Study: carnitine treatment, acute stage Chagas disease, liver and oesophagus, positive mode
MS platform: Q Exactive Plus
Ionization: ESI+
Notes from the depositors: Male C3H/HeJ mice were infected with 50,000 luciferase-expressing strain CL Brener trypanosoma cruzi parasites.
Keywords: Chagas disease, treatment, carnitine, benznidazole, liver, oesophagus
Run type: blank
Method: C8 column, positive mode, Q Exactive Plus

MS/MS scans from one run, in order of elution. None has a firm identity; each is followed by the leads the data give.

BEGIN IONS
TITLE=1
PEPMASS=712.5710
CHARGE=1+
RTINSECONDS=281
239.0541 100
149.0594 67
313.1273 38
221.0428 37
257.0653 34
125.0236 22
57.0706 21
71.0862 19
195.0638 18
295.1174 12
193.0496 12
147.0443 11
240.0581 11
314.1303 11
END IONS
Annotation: Small ions: 125.0236 C6H5O3+, 71.0862 C5H11+, 57.0706 C4H9+.

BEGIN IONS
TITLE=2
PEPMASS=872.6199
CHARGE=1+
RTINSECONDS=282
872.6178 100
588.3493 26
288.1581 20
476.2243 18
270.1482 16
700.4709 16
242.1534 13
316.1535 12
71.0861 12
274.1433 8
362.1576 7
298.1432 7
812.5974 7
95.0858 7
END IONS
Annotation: Losses from the precursor: C2H4O2 to 812.5974. Small ions: 95.0858 C7H11+, 71.0861 C5H11+.

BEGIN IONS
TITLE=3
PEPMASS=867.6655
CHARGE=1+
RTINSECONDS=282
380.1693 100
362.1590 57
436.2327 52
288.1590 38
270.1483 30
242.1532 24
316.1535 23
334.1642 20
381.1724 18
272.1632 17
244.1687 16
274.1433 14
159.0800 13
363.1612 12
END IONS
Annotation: Unknown.

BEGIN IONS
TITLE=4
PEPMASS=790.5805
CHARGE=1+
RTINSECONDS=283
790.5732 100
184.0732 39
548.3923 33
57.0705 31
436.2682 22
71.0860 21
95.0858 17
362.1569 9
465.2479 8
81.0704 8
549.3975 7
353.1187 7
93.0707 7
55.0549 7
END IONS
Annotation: Small ions: 95.0858 C7H11+, 93.0707 C7H9+, 81.0704 C6H9+, 71.0860 C5H11+, 57.0705 C4H9+, 55.0549 C4H7+.

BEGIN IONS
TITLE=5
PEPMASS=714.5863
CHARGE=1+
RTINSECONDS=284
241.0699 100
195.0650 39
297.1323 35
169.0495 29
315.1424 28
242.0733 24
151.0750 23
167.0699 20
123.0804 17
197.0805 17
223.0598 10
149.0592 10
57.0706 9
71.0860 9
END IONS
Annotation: Small ions: 71.0860 C5H11+, 57.0706 C4H9+.

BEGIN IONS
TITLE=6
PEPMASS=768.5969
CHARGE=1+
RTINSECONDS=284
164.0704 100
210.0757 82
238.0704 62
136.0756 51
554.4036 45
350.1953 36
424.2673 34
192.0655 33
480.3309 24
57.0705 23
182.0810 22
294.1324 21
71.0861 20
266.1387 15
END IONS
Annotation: Small ions: 71.0861 C5H11+, 57.0705 C4H9+.

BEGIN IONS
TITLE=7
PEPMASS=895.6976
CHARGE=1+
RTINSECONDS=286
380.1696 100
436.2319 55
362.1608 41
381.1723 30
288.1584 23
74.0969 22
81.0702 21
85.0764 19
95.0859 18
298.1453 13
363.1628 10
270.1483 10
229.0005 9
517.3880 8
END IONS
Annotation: Small ions: 95.0859 C7H11+, 85.0764 C4H9N2+, 81.0702 C6H9+, 74.0969 C4H12N+.

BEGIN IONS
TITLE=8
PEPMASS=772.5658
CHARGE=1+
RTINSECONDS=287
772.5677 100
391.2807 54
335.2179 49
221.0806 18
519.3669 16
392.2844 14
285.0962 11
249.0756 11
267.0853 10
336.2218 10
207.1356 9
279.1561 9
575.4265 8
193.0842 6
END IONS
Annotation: No annotation.
